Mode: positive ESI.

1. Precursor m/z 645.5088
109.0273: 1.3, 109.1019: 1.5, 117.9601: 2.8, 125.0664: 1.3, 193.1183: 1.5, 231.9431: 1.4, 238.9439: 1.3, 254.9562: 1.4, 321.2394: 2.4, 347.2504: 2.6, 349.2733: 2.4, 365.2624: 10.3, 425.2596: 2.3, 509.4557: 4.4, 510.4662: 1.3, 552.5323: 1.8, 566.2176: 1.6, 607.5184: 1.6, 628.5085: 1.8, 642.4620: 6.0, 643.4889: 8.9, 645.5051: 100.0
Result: Ion formula probably C40H69O6+. RT 12.0 min.

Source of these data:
Sample origin: Mus musculus
Instrument: Bruker impact HD (Q-TOF)
Material: feces
Time: embryonic day 17.5
Data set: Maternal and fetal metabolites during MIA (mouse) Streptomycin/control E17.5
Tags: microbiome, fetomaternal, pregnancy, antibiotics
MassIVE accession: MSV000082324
